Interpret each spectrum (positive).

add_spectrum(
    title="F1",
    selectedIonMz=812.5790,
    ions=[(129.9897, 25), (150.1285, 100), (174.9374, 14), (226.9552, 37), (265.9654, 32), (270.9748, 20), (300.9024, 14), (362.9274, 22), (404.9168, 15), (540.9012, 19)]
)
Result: Not annotated. RT 763 s.

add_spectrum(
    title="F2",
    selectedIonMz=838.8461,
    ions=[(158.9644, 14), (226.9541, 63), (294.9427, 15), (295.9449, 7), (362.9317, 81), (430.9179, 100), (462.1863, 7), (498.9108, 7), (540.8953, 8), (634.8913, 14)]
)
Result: Reads as salt cluster ion (C12H12O24Na13+). This scan alone may not settle the call. Estimated probability 0.70. RT 765 s.

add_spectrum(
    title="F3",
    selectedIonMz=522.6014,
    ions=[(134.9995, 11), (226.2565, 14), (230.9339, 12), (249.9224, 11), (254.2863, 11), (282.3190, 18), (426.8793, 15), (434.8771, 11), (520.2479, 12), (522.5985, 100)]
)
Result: Ion formula probably C36H76N+. Much of the strong signal is not assigned to this ion. RT 765 s.

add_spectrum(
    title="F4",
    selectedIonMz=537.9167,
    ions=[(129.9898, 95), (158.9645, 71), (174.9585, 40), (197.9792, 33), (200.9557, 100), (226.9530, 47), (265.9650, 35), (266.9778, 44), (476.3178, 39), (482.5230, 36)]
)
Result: Reads as inorganic or metal-containing ion. Estimated probability 0.65. RT 767 s.

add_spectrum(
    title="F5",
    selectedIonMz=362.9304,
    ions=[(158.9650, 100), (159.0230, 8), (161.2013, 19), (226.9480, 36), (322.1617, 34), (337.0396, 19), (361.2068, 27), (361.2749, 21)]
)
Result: Reads as inorganic or metal-containing ion. This scan alone may not settle the call. Estimated probability 0.77. RT 770 s.

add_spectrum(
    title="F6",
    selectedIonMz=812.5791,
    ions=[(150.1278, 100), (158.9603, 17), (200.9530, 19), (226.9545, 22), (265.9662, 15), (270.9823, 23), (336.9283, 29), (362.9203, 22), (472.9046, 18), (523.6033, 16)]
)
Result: No confident match or formula. RT 773 s.

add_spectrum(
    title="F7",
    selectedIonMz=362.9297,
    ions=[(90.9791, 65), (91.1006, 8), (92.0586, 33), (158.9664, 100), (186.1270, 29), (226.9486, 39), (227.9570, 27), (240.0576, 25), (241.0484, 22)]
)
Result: Reads as inorganic or metal-containing ion. Estimated probability 0.80. RT 773 s.

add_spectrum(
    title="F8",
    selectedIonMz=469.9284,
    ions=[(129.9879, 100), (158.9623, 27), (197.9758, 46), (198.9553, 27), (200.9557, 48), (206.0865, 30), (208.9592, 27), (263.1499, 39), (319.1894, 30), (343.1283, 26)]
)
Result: Reads as inorganic or metal-containing ion. Estimated probability 0.65. RT 775 s.

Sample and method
Organism or sample type: Homo sapiens
Acquired on: maXis
Preparation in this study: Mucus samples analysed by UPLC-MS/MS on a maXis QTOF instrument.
Material: lung mucus (sputum)
Data set: CF sinusitis samples
Accession: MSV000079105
